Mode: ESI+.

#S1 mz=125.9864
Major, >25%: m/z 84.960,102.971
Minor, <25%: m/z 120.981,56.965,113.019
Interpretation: Probably not a sample metabolite as such: calcium adduct ion, CaC3H4NO2+. Elutes at 1412 s.

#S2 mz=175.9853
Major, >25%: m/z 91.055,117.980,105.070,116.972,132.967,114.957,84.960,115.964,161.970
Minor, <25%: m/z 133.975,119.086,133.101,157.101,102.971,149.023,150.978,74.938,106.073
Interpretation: Reads as inorganic or metal-containing ion. A better scan would help confirm this. Elutes at 1411 s.

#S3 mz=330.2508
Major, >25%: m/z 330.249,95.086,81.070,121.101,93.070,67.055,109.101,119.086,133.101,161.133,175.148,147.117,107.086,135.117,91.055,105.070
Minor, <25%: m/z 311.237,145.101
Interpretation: Ion formula C22H33O2+; adduct and structure open. The selected precursor is its M+1 isotope peak. Elutes at 1411 s.

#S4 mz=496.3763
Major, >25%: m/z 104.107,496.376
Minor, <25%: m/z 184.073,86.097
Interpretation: Likely the lipid LPC O-17:0 (C25H54NO6P, [M+H]+). Elutes at 1415 s.
Peaks:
496.376 C25H55NO6P+ (precursor)
184.073 C5H15NO4P+
104.107 C5H14NO+
86.097 C5H12N+

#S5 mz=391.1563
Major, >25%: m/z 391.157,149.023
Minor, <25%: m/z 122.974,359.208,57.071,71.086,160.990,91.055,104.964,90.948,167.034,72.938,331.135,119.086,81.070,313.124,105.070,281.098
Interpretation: Probably not a sample metabolite as such: iron adduct ion, FeC18H29N3O3+. A better scan would help confirm this. Elutes at 1408 s.

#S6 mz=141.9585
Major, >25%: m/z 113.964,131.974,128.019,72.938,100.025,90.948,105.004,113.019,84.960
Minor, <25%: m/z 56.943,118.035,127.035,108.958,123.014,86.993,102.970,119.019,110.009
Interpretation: Probably not a sample metabolite as such: iron adduct ion, FeC3H4NO2+. Elutes at 1410 s.

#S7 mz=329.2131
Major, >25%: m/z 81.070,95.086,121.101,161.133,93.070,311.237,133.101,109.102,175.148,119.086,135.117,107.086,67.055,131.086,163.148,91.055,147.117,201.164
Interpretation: Small ions: 163.148 C12H19+, 161.133 C12H17+, 135.117 C10H15+, 133.101 C10H13+, 131.086 C10H11+, 121.101 C9H13+, 119.086 C9H11+, 109.102 C8H13+, 107.086 C8H11+, 95.086 C7H11+, 93.070 C7H9+, 91.055 C7H7+, 81.070 C6H9+, 67.055 C5H7+. Elutes at 1411 s.

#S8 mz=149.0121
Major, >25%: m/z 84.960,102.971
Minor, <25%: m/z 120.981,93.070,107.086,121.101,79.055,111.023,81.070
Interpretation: Probably not a sample metabolite as such: calcium adduct ion, CaC3H9O4+. Elutes at 1410 s.

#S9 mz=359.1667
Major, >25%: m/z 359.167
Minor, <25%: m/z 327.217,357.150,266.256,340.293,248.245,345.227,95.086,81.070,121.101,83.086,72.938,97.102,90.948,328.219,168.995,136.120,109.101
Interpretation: Small ions: 121.101 C9H13+, 109.101 C8H13+, 97.102 C7H13+, 95.086 C7H11+, 83.086 C6H11+, 81.070 C6H9+. Elutes at 1416 s.

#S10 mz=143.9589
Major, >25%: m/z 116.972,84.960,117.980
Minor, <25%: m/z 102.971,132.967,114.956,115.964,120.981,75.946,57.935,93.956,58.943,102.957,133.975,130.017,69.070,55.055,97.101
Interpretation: Reads as inorganic or metal-containing ion. Elutes at 1411 s.

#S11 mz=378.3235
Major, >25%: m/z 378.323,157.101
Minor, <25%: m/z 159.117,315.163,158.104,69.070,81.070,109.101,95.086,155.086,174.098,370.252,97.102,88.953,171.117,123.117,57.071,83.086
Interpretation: Small ions: 171.117 C13H15+, 159.117 C12H15+, 157.101 C12H13+, 155.086 C12H11+, 123.117 C9H15+, 109.101 C8H13+, 97.102 C7H13+, 95.086 C7H11+, 83.086 C6H11+, 81.070 C6H9+, 69.070 C5H9+, 57.071 C4H9+. Elutes at 1410 s.

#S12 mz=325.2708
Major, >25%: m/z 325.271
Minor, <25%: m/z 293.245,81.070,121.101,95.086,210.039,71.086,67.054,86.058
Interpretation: Neutral losses: CH4O to 293.245. Small ions: 121.101 C9H13+, 95.086 C7H11+, 81.070 C6H9+, 71.086 C5H11+, 67.054 C5H7+. Elutes at 1415 s.

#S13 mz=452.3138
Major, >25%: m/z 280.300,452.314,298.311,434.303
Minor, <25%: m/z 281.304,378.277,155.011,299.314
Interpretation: A weak lead: LPE O-17:1, C22H46NO6P, [M+H]+. Elutes at 1413 s.
Peaks:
452.314 C22H47NO6P+ (precursor)
434.303 C22H45NO5P+ (H2O lost)
378.277 C19H41NO4P+ (C3H6O2 lost)
298.311 C19H40NO+
280.300 C19H38N+
155.011 C3H8O5P+

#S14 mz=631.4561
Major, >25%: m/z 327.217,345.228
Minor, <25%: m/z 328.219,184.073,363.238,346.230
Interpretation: Ranked ion formulas (unconfirmed): C38H63O7+ (89% of fragment height). Top candidate: [M+H]+ of C38H62O7. Assuming C38H63O7+: main product ions: 363.238 C18H35O7+, 345.228 C18H33O6+, 327.217 C18H31O5+. Elutes at 1417 s.

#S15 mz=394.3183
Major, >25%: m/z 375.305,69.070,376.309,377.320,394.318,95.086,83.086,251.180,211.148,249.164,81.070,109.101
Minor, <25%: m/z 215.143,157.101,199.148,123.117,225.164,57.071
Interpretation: Best ion formula, uncertain: C28H41O+. The selected precursor is its M+1 isotope peak. Elutes at 1411 s.

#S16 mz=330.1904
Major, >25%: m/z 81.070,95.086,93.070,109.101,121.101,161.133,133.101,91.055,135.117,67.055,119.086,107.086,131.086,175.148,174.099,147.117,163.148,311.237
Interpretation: Small ions: 163.148 C12H19+, 161.133 C12H17+, 147.117 C11H15+, 135.117 C10H15+, 133.101 C10H13+, 131.086 C10H11+, 121.101 C9H13+, 119.086 C9H11+, 109.101 C8H13+, 107.086 C8H11+, 95.086 C7H11+, 93.070 C7H9+, 91.055 C7H7+, 81.070 C6H9+, 67.055 C5H7+. Ranked ion formulas (unconfirmed): C16H28NO6+ (91% of fragment height). Elutes at 1410 s.

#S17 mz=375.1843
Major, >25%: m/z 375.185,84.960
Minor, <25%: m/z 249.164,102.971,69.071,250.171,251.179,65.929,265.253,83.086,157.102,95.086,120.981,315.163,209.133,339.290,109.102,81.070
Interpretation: Small ions: 157.102 C12H13+, 109.102 C8H13+, 95.086 C7H11+, 83.086 C6H11+, 81.070 C6H9+, 69.071 C5H9+. Elutes at 1413 s.

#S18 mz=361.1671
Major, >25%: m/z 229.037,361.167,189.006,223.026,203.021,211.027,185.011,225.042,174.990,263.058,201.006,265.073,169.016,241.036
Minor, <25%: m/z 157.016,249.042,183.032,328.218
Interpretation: Reads as metal adduct ion. Elutes at 1415 s.

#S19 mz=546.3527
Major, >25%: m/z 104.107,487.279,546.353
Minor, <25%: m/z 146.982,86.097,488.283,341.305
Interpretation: Likely formula C26H54NO7P ([M+Na]+, ion C26H54NNaO7P+). Likely class: Glycerophospholipids. Elutes at 1416 s.
Peaks:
546.353 C26H54NNaO7P+ (precursor)
487.279 C23H45NaO7P+ (C3H9N lost)
341.305 C21H41O3+
146.982 C2H5NaO4P+
104.107 C5H14NO+
86.097 C5H12N+

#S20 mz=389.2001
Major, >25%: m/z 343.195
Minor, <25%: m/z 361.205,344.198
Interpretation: Neutral losses: CO to 361.205, CH2O2 to 343.195. Ranked ion formulas (unconfirmed): C19H33O6S+ (76% of fragment height). Elutes at 1414 s.

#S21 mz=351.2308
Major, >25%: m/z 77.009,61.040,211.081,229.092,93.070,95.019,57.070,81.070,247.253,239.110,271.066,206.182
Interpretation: Best ion formula, uncertain: C22H32NaO2+. This ion alone may not settle the call. Elutes at 1411 s.

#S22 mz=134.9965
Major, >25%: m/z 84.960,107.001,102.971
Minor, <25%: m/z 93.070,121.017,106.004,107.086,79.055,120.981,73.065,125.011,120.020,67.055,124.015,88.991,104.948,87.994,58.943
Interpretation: Reads as metal adduct ion. Elutes at 1410 s.

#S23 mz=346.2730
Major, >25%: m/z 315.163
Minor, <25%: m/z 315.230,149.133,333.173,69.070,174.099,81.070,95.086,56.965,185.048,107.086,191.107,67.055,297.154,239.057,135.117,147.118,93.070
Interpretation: Small ions: 149.133 C11H17+, 135.117 C10H15+, 107.086 C8H11+, 95.086 C7H11+, 93.070 C7H9+, 81.070 C6H9+, 69.070 C5H9+, 67.055 C5H7+. Elutes at 1410 s.

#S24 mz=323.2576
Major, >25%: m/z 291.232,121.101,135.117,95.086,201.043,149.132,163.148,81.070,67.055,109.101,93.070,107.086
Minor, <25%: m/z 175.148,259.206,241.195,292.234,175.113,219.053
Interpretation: Neutral losses: CH4O to 291.232. Small ions: 163.148 C12H19+, 149.132 C11H17+, 135.117 C10H15+, 121.101 C9H13+, 109.101 C8H13+, 107.086 C8H11+, 95.086 C7H11+, 93.070 C7H9+, 81.070 C6H9+, 67.055 C5H7+. Elutes at 1408 s.

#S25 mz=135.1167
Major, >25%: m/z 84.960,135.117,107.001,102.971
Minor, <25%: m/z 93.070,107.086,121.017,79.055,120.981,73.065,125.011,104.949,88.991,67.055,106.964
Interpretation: Ion formula C10H15+; adduct and structure open. Possibly formed in the source. Much of the strong signal is not assigned to this ion. Elutes at 1409 s.

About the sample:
Organism or sample type: Pavona decussata
Instrument: ThermoTM Q-ExactiveTM mass spectrometer
Preparation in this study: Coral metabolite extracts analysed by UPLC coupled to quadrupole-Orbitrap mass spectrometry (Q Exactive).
Material: coral
Dataset: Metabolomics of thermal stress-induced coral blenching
